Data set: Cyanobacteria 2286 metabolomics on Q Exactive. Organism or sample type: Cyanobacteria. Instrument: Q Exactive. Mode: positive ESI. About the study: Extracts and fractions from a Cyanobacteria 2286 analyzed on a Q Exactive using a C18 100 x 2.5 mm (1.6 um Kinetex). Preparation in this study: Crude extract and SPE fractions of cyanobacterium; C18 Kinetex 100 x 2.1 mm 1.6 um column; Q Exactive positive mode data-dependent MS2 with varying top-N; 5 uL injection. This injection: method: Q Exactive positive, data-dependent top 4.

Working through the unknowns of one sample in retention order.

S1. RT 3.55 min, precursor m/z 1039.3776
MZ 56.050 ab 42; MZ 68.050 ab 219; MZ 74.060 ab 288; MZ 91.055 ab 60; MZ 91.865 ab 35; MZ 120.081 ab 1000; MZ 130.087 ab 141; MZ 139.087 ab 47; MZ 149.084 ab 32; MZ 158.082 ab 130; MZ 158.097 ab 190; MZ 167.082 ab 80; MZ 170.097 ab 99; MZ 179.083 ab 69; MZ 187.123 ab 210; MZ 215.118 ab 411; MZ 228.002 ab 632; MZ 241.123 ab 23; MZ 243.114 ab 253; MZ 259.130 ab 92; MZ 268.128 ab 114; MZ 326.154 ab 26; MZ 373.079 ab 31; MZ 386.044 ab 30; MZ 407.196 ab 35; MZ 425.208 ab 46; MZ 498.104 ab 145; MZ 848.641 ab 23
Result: Fragments with one fitting formula: 170.097 C12H12N+, 158.097 C11H12N+, 158.082 C7H12NO3+, 120.081 C8H10N+, 91.055 C7H7+, 74.060 C3H8NO+, 68.050 C4H6N+. Often a marker: 120.081 (phenylalanine immonium); isomers are possible.

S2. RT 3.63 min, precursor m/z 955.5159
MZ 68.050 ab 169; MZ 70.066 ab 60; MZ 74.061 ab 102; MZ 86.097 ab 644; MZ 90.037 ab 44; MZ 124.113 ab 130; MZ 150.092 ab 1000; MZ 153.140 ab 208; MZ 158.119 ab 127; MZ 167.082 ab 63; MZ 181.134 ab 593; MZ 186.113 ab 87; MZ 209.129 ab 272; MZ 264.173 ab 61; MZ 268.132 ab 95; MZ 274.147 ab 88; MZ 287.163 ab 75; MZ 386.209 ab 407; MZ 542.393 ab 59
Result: Fragments with one fitting formula: 158.119 C8H16NO2+, 153.140 C9H17N2+, 124.113 C8H14N+, 86.097 C5H12N+, 74.061 C3H8NO+, 70.066 C4H8N+, 68.050 C4H6N+. Often a marker: 86.097 (leucine or isoleucine immonium); isomers are possible.

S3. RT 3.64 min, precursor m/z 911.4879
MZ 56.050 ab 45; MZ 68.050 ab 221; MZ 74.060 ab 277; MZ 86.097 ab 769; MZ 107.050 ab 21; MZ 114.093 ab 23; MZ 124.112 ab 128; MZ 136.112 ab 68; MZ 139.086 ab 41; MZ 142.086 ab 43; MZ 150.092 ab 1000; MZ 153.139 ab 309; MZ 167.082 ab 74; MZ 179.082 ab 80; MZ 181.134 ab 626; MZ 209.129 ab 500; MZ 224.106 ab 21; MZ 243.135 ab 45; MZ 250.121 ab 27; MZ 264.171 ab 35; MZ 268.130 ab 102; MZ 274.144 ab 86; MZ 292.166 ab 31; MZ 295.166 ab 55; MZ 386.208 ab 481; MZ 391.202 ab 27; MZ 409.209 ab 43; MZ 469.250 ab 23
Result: Fragments with one fitting formula: 153.139 C9H17N2+, 136.112 C9H14N+, 124.112 C8H14N+, 86.097 C5H12N+, 74.060 C3H8NO+, 68.050 C4H6N+. Often a marker: 86.097 (leucine or isoleucine immonium); isomers are possible.

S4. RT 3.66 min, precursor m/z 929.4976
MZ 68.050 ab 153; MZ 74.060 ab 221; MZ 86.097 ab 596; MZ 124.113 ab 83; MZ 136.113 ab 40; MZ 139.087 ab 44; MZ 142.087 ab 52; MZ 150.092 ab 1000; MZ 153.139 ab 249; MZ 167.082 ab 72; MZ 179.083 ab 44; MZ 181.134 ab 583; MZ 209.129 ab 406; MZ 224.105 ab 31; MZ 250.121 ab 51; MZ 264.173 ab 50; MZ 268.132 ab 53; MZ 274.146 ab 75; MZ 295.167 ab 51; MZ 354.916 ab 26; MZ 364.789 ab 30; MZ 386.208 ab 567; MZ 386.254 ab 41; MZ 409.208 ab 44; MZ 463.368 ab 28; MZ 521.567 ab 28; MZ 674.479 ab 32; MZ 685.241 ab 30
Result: Fragments with one fitting formula: 153.139 C9H17N2+, 142.087 C7H12NO2+, 124.113 C8H14N+, 86.097 C5H12N+, 74.060 C3H8NO+, 68.050 C4H6N+. Often a marker: 86.097 (leucine or isoleucine immonium); isomers are possible.

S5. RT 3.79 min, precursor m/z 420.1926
MZ 68.050 ab 194 annotation C4H6N+; MZ 120.081 ab 274 annotation C8H10N+; MZ 150.092 ab 1000 annotation C9H12NO+; MZ 155.097 ab 61; MZ 187.124 ab 78 annotation C12H15N2+; MZ 215.119 ab 201 annotation C13H15N2O+; MZ 243.114 ab 72 annotation C14H15N2O2+; MZ 352.086 ab 49; MZ 378.708 ab 60
Result: Ion C24H26N3O4+, likely [M+H]+ of C24H25N3O4; structure open. Confidence 0.70.
Structure candidates for C24H25N3O4 [M+H]+, most likely first: CN1C(=O)C(Cc2ccccc2)NC(=O)C2CC=CN2C(=O)C1Cc1ccc(O)cc1 (in silico) (16%) | not listed (84%)

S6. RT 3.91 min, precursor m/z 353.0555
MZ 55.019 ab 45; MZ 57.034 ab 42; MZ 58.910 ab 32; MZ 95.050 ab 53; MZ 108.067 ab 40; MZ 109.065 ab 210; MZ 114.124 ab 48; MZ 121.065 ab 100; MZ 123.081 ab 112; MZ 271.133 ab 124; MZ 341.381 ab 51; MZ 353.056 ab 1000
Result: Fragments with one fitting formula: 95.050 C6H7O+, 57.034 C3H5O+.

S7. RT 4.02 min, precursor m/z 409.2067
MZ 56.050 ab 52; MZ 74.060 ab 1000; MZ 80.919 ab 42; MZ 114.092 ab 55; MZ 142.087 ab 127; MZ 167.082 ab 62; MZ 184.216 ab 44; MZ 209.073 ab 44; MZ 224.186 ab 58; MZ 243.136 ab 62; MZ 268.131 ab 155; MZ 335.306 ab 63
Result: Fragments with one fitting formula: 142.087 C7H12NO2+, 114.092 C6H12NO+, 74.060 C3H8NO+, 56.050 C3H6N+.

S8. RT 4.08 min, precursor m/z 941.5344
MZ 68.050 ab 52 annotation C4H6N+; MZ 70.065 ab 35; MZ 74.061 ab 33; MZ 86.097 ab 75 annotation C5H12N+; MZ 88.108 ab 43; MZ 91.872 ab 50; MZ 114.092 ab 64 annotation C6H12NO+; MZ 142.014 ab 40 annotation C5H4NO4+; MZ 142.087 ab 119 annotation C7H12NO2+; MZ 142.972 ab 43; MZ 150.092 ab 1000 annotation C9H12NO+; MZ 153.140 ab 60 annotation C9H17N2+; MZ 167.083 ab 48; MZ 181.135 ab 145 annotation C10H17N2O+; MZ 308.163 ab 153; MZ 326.172 ab 65; MZ 373.031 ab 42; MZ 386.209 ab 282; MZ 394.858 ab 42; MZ 415.094 ab 40; MZ 439.262 ab 49; MZ 461.399 ab 44; MZ 519.080 ab 44
Result: Tentative composition C47H73N8O12+. Likely class: Peptidomimetics. Confidence 0.73.

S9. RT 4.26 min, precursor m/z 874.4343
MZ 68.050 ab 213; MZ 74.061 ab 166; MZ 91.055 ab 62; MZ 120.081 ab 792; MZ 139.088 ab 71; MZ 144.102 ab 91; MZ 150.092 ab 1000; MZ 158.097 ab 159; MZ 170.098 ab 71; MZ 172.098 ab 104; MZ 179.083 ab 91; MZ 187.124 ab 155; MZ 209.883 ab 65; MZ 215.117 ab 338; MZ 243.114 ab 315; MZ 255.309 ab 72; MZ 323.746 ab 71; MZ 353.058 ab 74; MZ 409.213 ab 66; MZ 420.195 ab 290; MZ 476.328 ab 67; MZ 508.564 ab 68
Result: Fragments with one fitting formula: 172.098 C8H14NO3+, 170.098 C12H12N+, 158.097 C11H12N+, 144.102 C7H14NO2+, 120.081 C8H10N+, 91.055 C7H7+, 74.061 C3H8NO+, 68.050 C4H6N+. Often a marker: 120.081 (phenylalanine immonium); isomers are possible.

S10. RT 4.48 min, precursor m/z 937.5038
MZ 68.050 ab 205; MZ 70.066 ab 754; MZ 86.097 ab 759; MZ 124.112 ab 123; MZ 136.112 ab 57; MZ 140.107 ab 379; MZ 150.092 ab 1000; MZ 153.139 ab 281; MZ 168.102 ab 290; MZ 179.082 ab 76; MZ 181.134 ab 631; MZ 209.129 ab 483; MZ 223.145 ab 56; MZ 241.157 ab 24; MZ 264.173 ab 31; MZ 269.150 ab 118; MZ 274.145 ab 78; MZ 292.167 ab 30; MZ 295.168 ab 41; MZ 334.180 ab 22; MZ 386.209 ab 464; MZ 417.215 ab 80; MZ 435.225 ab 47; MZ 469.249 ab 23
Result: Fragments with one fitting formula: 153.139 C9H17N2+, 136.112 C9H14N+, 124.112 C8H14N+, 86.097 C5H12N+, 70.066 C4H8N+, 68.050 C4H6N+. Often a marker: 86.097 (leucine or isoleucine immonium), 70.066 (proline immonium); isomers are possible.

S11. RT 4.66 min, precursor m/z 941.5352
MZ 68.050 ab 155 annotation C4H6N+; MZ 74.061 ab 98 annotation C3H8NO+; MZ 86.097 ab 690 annotation C5H12N+; MZ 114.092 ab 161 annotation C6H12NO+; MZ 124.113 ab 93 annotation C8H14N+; MZ 136.113 ab 127 annotation C9H14N+; MZ 138.129 ab 66 annotation C9H16N+; MZ 139.087 ab 78 annotation C7H11N2O+; MZ 142.087 ab 312 annotation C7H12NO2+; MZ 142.097 ab 43; MZ 150.092 ab 1000 annotation C9H12NO+; MZ 153.139 ab 239 annotation C9H17N2+; MZ 167.083 ab 177 annotation C8H11N2O2+; MZ 181.134 ab 536 annotation C10H17N2O+; MZ 185.094 ab 78 annotation C8H13N2O3+; MZ 196.081 ab 42 annotation C6H14NO6+; MZ 209.128 ab 331 annotation C11H17N2O2+; MZ 249.163 ab 43 annotation C19H21+; MZ 249.199 ab 45; MZ 252.172 ab 80 annotation C13H22N3O2+; MZ 274.146 ab 159; MZ 277.192 ab 46 annotation C16H25N2O2+; MZ 295.166 ab 61; MZ 308.162 ab 321; MZ 326.173 ab 307; MZ 344.925 ab 50; MZ 386.208 ab 405; MZ 439.259 ab 74
Result: Tentative composition C47H73N8O12+. Likely class: Peptidomimetics. Confidence 0.70.

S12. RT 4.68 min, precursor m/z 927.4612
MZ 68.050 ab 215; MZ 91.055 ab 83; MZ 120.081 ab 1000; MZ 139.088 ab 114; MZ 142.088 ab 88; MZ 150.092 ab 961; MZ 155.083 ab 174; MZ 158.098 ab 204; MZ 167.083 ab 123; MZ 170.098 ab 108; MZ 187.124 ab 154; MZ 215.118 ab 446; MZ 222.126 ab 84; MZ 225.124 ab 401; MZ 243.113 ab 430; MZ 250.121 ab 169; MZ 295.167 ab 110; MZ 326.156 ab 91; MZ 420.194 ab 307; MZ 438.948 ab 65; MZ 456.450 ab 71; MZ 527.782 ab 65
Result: Fragments with one fitting formula: 170.098 C12H12N+, 158.098 C11H12N+, 150.092 C9H12NO+, 120.081 C8H10N+, 91.055 C7H7+, 68.050 C4H6N+. Often a marker: 120.081 (phenylalanine immonium); isomers are possible.

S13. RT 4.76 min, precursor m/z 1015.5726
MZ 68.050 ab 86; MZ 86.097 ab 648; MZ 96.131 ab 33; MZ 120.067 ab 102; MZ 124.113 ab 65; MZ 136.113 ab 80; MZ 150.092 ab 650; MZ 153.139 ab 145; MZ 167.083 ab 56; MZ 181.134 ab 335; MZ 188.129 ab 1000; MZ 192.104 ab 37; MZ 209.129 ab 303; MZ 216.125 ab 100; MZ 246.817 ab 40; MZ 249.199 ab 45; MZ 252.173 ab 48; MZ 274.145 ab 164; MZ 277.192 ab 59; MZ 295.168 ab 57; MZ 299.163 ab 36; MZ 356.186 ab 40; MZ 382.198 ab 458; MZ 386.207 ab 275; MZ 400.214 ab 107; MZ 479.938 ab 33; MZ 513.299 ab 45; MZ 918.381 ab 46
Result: Fragments with one fitting formula: 153.139 C9H17N2+, 150.092 C9H12NO+, 136.113 C9H14N+, 124.113 C8H14N+, 120.067 C4H10NO3+, 86.097 C5H12N+, 68.050 C4H6N+. Often a marker: 86.097 (leucine or isoleucine immonium); isomers are possible.

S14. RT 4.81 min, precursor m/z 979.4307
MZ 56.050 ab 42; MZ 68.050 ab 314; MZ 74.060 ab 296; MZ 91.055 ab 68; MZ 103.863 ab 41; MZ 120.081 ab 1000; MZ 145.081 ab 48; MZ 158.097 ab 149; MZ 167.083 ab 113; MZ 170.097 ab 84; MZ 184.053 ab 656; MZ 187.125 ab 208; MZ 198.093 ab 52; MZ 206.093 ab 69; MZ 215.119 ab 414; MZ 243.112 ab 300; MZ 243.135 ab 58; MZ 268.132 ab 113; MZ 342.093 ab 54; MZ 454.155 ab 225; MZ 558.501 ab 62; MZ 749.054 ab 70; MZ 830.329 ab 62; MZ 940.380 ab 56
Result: Fragments with one fitting formula: 170.097 C12H12N+, 158.097 C11H12N+, 120.081 C8H10N+, 91.055 C7H7+, 74.060 C3H8NO+, 68.050 C4H6N+. Often a marker: 120.081 (phenylalanine immonium); isomers are possible.

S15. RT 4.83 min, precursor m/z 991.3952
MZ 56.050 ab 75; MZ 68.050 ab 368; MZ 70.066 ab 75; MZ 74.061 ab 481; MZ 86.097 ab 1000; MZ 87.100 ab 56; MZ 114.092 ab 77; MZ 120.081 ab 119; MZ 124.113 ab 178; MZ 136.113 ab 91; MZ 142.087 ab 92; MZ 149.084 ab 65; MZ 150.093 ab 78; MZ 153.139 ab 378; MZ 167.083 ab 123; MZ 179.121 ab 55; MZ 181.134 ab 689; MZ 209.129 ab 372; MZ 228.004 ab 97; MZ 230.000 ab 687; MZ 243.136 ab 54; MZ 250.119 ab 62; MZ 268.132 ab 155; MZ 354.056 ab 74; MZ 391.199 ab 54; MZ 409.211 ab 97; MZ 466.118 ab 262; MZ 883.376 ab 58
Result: Fragments with one fitting formula: 153.139 C9H17N2+, 136.113 C9H14N+, 124.113 C8H14N+, 120.081 C8H10N+, 114.092 C6H12NO+, 86.097 C5H12N+, 74.061 C3H8NO+, 70.066 C4H8N+, 68.050 C4H6N+, 56.050 C3H6N+. Often a marker: 86.097 (leucine or isoleucine immonium); isomers are possible.

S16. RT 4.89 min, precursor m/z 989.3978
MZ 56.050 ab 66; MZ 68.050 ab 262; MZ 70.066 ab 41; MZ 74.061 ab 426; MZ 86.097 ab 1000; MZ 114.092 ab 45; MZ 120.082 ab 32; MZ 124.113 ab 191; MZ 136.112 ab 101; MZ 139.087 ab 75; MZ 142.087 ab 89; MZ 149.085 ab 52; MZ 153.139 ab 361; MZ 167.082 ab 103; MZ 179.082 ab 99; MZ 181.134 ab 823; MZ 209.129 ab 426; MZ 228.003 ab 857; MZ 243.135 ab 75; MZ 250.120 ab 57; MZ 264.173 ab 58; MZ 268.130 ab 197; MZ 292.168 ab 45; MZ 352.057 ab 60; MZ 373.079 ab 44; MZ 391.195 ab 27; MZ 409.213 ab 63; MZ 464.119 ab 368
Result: Fragments with one fitting formula: 153.139 C9H17N2+, 136.112 C9H14N+, 124.113 C8H14N+, 86.097 C5H12N+, 74.061 C3H8NO+, 68.050 C4H6N+, 56.050 C3H6N+. Often a marker: 86.097 (leucine or isoleucine immonium); isomers are possible.

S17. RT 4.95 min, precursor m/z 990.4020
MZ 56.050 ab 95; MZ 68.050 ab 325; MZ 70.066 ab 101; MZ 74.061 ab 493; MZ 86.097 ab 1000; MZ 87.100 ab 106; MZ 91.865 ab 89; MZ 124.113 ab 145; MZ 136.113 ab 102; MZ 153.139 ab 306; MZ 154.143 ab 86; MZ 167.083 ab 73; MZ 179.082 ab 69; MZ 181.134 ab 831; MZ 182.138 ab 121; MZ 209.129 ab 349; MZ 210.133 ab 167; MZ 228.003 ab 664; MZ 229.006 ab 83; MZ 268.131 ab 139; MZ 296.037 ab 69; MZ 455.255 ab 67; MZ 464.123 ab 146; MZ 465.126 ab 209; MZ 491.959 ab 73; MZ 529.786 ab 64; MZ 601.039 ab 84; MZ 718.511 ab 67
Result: Fragments with one fitting formula: 153.139 C9H17N2+, 136.113 C9H14N+, 124.113 C8H14N+, 86.097 C5H12N+, 74.061 C3H8NO+, 70.066 C4H8N+, 68.050 C4H6N+, 56.050 C3H6N+. Often a marker: 86.097 (leucine or isoleucine immonium); isomers are possible.

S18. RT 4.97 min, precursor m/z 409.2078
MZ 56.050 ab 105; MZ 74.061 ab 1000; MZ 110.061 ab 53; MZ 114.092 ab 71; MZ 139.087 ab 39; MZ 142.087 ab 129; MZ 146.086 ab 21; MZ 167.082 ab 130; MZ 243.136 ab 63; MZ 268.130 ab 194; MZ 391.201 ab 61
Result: Fragments with one fitting formula: 142.087 C7H12NO2+, 114.092 C6H12NO+, 110.061 C6H8NO+, 74.061 C3H8NO+, 56.050 C3H6N+. Tentative formulas, best first: C19H29N4O6+ (score 0.21, explains 88%).

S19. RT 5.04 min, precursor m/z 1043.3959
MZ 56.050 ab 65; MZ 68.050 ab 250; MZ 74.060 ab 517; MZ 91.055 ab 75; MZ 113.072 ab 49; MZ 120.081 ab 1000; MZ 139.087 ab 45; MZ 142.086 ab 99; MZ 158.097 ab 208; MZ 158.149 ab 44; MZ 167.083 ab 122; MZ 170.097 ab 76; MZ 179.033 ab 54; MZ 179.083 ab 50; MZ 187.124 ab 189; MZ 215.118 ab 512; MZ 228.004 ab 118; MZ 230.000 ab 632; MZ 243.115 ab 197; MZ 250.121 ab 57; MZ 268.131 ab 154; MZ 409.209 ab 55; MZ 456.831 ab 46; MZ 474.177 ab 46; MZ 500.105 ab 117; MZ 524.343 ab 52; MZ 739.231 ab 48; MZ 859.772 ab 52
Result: Fragments with one fitting formula: 170.097 C12H12N+, 158.097 C11H12N+, 120.081 C8H10N+, 91.055 C7H7+, 74.060 C3H8NO+, 68.050 C4H6N+, 56.050 C3H6N+. Often a marker: 120.081 (phenylalanine immonium); isomers are possible.
